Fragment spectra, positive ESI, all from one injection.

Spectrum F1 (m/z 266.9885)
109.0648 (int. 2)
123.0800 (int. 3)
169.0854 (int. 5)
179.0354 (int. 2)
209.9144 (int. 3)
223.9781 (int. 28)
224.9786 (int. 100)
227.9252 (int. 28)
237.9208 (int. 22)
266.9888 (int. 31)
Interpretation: Likely inorganic or metal-containing ion. Confidence 0.80. Retention time: 2312 s.

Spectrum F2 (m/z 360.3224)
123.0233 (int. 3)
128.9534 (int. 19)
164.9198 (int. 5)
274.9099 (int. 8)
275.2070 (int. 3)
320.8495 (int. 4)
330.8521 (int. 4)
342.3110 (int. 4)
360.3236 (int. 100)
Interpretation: Best ion formula, uncertain: C22H43NNaO+. Another ion of the same compound would help confirm this. Retention time: 2313 s.

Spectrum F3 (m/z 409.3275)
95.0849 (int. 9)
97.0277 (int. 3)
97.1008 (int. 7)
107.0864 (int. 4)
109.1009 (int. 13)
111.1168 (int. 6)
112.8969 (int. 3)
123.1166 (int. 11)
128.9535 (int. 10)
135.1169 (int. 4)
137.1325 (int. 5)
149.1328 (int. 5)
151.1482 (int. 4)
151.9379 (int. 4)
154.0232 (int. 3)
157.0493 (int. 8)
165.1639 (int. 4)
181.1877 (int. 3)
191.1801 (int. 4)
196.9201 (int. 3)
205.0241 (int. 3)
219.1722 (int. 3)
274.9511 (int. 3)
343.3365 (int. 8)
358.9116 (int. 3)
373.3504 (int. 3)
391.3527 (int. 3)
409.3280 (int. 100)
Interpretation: Best ion formula, uncertain: C25H45O4+. Confidence 0.55. Retention time: 2320 s.
Peak formulas, by exact mass: 409.3280 = C25H45O4+ precursor | 191.1801 = C14H23+ | 165.1639 = C12H21+ | 157.0493 = C7H9O4+ | 151.1482 = C11H19+ | 149.1328 = C11H17+ | 137.1325 = C10H17+ | 135.1169 = C10H15+ | 123.1166 = C9H15+ | 111.1168 = C8H15+ | 109.1009 = C8H13+ | 97.1008 = C7H13+ | 97.0277 = C5H5O2+ | 95.0849 = C7H11+

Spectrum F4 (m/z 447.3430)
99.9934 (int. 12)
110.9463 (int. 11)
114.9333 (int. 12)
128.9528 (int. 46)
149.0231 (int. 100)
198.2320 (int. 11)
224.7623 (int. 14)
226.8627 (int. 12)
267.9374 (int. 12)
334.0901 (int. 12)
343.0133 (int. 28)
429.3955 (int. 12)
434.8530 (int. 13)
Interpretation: Best ion formula, uncertain: C28H47O4+. This scan alone may not settle the call. Retention time: 2343 s.

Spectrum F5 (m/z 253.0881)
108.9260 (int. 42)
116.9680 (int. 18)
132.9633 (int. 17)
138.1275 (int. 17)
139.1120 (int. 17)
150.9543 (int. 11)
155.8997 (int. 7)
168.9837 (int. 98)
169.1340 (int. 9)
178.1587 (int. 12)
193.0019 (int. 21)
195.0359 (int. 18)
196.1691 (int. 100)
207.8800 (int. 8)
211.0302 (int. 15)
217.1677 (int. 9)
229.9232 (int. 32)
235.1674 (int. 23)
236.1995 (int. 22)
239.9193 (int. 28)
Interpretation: Fragments with one fitting formula: 139.1120 C9H15O+. Retention time: 2371 s.

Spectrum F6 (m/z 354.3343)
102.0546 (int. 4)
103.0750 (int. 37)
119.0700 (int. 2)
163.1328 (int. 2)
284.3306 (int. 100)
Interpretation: Ion C22H44NO2+, likely [M+H]+ of C22H43NO2; structure open. Confidence 0.73. Retention time: 2383 s.
Peak formulas, by exact mass: 284.3306 = C19H42N+ (loss of C3H2O2) | 103.0750 = C5H11O2+

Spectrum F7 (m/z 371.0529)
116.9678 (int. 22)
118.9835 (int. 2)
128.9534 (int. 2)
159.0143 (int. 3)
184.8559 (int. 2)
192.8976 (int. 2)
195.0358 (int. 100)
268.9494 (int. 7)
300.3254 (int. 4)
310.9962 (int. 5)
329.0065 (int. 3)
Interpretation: Likely metal adduct ion. Confidence 0.78. Retention time: 2390 s.

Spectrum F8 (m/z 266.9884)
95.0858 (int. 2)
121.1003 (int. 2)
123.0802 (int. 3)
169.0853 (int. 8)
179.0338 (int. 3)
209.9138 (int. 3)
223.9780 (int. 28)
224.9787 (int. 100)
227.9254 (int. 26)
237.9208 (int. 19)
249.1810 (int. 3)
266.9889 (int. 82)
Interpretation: Likely inorganic or metal-containing ion. Confidence 0.80. Retention time: 2392 s.

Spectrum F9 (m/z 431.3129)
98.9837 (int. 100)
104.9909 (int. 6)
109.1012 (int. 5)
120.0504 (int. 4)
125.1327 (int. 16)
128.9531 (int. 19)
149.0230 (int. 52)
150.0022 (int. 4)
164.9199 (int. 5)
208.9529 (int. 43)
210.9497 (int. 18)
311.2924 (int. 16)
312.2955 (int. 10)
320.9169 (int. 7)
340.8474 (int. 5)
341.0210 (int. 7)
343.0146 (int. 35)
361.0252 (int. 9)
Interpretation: Fragments with one fitting formula: 125.1327 C9H17+, 109.1012 C8H13+. Retention time: 2398 s.

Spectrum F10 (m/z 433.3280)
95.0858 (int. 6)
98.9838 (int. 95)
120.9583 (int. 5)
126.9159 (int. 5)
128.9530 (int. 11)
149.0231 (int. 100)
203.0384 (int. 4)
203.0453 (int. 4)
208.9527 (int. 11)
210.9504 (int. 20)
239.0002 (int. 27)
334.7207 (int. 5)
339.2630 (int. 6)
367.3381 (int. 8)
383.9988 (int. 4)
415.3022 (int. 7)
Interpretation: Best ion formula, uncertain: C27H45O4+. Retention time: 2401 s.

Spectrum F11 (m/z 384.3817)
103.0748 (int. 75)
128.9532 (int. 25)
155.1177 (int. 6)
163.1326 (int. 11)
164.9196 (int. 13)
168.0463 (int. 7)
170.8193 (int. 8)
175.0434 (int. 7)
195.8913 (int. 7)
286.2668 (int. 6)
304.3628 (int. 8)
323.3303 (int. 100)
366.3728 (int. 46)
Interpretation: Best ion formula, uncertain: C24H50NO2+. This scan alone may not settle the call. Confidence 0.84. Retention time: 2408 s.
Peak formulas, by exact mass: 366.3728 = C24H48NO+ (loss of H2O) | 323.3303 = C22H43O+ (loss of C2H7NO) | 103.0748 = C5H11O2+

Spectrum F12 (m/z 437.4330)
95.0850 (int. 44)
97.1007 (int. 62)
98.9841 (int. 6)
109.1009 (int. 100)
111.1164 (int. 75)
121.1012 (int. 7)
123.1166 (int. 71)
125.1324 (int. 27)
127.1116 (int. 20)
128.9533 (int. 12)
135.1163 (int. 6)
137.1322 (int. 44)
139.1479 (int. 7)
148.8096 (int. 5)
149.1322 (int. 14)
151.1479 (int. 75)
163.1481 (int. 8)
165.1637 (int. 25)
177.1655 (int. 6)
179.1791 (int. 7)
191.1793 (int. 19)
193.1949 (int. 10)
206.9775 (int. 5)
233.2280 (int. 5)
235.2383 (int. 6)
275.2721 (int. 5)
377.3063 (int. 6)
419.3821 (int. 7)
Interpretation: Ion C29H57O2+, likely [M+H]+ of C29H56O2; structure open. Confidence 0.86. Retention time: 2416 s.
Peak formulas, by exact mass: 193.1949 = C14H25+ | 191.1793 = C14H23+ | 179.1791 = C13H23+ | 165.1637 = C12H21+ | 163.1481 = C12H19+ | 151.1479 = C11H19+ | 149.1322 = C11H17+ | 139.1479 = C10H19+ | 137.1322 = C10H17+ | 135.1163 = C10H15+ | 127.1116 = C8H15O+ | 125.1324 = C9H17+ | 123.1166 = C9H15+ | 121.1012 = C9H13+ | 111.1164 = C8H15+ | 109.1009 = C8H13+ | 97.1007 = C7H13+ | 95.0850 = C7H11+

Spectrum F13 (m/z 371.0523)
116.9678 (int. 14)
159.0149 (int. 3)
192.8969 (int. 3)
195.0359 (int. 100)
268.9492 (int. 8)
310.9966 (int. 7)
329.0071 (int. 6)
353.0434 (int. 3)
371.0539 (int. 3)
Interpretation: Likely metal adduct ion. Confidence 0.78. Retention time: 2449 s.

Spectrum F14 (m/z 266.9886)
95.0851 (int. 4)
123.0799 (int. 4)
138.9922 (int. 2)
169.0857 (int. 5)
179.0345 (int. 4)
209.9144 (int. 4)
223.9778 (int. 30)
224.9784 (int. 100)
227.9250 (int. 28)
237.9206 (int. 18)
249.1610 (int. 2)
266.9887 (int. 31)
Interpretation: Likely inorganic or metal-containing ion. Confidence 0.80. Retention time: 2469 s.

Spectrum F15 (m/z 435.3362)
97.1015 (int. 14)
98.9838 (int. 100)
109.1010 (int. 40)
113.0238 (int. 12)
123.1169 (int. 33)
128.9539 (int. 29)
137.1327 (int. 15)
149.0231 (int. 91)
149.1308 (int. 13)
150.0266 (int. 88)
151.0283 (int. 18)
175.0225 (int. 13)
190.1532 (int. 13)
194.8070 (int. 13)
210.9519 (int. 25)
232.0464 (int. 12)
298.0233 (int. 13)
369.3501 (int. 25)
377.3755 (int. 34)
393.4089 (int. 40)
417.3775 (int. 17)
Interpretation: Fragments with one fitting formula: 137.1327 C10H17+, 123.1169 C9H15+, 113.0238 C5H5O3+, 109.1010 C8H13+, 97.1015 C7H13+. Retention time: 2485 s.

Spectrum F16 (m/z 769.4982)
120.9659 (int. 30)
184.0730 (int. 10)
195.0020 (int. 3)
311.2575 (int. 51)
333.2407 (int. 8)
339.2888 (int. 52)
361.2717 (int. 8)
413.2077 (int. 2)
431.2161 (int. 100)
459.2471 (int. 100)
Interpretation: Best ion formula, uncertain: C40H75NaO10P+. Class: Glycerophospholipids. Confidence 0.69. Retention time: 2486 s.
Peak formulas, by exact mass: 459.2471 = C21H41NaO7P+ | 339.2888 = C21H39O3+ | 311.2575 = C19H35O3+

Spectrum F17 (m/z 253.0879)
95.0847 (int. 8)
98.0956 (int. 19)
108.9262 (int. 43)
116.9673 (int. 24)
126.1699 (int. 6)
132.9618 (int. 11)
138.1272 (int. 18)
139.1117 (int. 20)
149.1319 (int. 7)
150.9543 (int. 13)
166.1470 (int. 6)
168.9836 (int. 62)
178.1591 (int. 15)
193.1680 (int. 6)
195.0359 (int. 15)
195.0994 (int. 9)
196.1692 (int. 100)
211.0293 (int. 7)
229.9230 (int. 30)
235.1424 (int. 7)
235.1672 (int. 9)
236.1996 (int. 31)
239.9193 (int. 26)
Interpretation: Fragments with one fitting formula: 149.1319 C11H17+, 139.1117 C9H15O+, 95.0847 C7H11+. Retention time: 2495 s.

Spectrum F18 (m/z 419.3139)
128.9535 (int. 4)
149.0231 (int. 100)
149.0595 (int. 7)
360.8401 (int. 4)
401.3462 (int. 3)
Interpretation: Ion C26H43O4+, likely [M+H]+ of C26H42O4; structure open. Class: Benzene and substituted derivatives. Confidence 0.80. Retention time: 2499 s.
Chance of each structure for C26H42O4 [M+H]+: Diisononyl phthalate, CC(C)CCCCCCOC(=O)c1ccccc1C(=O)OCCCCCCC(C)C (0.09) | Octyl decyl phthalate, CCCCCCCCCCOC(=O)c1ccccc1C(=O)OCCCCCCCC (0.06) | 1-O-dodecyl 2-O-(4-methylpentyl) benzene-1,2-dicarboxylate, CCCCCCCCCCCCOC(=O)c1ccccc1C(=O)OCCCC(C)C (0.04) | Dinonyl phthalate, CCCCCCCCCOC(=O)c1ccccc1C(=O)OCCCCCCCCC (0.04) | Di(2-nonyl) phthalate, CCCCCCCC(C)OC(=O)c1ccccc1C(=O)OC(C)CCCCCCC (0.03) | none of these (0.74)
Peak formulas, by exact mass: 149.0595 = C9H9O2+ | 149.0231 = C8H5O3+

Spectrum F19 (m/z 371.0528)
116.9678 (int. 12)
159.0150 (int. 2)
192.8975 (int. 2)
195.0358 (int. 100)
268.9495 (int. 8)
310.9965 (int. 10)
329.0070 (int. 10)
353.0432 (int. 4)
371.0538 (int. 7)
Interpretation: Likely metal adduct ion. Confidence 0.78. Retention time: 2513 s.

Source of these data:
Species: Homo sapiens
Acquired on: LTQ Orbitrap Velos
Preparation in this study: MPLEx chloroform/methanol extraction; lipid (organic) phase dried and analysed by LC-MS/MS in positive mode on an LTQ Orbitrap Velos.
Method: lipidomics, positive mode
Material: Calu-3 2B4 cells
Treatment: icMERS-CoV infection
Time: 0 hours
Title: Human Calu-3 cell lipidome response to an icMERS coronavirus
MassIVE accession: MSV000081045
